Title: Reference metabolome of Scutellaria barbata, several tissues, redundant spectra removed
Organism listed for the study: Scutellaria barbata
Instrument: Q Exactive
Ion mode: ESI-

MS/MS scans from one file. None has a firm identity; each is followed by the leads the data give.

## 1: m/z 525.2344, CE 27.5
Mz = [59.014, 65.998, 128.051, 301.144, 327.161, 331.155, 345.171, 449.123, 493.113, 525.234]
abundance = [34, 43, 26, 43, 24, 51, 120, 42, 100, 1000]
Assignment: C26H37O11-; most likely C26H38O11 as [M-H]-. No structure assigned.

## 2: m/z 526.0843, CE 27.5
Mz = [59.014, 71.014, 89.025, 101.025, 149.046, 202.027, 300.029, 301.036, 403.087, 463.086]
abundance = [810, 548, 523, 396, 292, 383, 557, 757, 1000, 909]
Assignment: Low-mass fragments fit 149.046 C5H9O5-, 101.025 C4H5O3-, 89.025 C3H5O3-, 71.014 C3H3O2-, 59.014 C2H3O2-. Candidate ion formulas, none certain: C25H21ClN3O6S- (score 0.10, explains 93%).

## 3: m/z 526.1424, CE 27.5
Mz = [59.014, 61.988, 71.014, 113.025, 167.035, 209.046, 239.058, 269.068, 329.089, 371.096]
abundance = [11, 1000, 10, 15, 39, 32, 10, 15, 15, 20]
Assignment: No annotation.

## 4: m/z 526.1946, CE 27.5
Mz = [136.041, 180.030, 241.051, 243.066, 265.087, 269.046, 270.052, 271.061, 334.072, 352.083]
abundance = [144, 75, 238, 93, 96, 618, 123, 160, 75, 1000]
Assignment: Not annotated.

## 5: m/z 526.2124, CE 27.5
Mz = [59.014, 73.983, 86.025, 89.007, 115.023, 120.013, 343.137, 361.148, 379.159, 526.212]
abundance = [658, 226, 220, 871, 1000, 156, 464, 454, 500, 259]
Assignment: Candidate ion formulas, none certain: C25H36NO9S- (score 0.71, explains 100%). Top candidate: [M-H]- of C25H37NO9S. Assuming C25H36NO9S-: main product ions: 379.159 C20H27O5S-, 361.148 C20H25O4S-, 343.137 C20H23O3S-, 120.013 C3H6NO2S-, 115.023 C5H7OS-, 89.007 C3H5OS-, 86.025 C3H4NO2-, 59.014 C2H3O2-.

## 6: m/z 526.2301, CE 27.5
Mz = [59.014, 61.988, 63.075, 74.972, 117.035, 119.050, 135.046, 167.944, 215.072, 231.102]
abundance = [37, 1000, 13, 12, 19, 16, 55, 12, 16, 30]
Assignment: Candidate ion formulas, none certain: C25H36NO11- (score 0.89, explains 78%).

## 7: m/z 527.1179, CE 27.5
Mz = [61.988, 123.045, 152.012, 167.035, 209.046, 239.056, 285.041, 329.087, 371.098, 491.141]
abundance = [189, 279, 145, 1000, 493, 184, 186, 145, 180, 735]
ion = ["", "C7H7O2-", "C7H4O4-•", "C8H7O4-", "C10H9O5-", "C11H11O6-", "C15H9O6-", "C14H17O9-", "C16H19O10-", "C20H27O14-"]
Assignment: Ion formula probably C20H28ClO14-. (p = 0.71)

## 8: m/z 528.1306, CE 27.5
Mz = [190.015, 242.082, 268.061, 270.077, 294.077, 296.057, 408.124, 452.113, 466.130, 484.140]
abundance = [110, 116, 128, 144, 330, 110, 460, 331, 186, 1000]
ion = ["", "C14H12NO3-", "C15H10NO4-", "C15H12NO4-", "C17H12NO4-", "C16H10NO5-", "C26H18NO4-", "C27H18NO6-", "C28H20NO6-", "C28H22NO7-"]
Assignment: Ion formula probably C29H22NO9-. (p = 0.60)
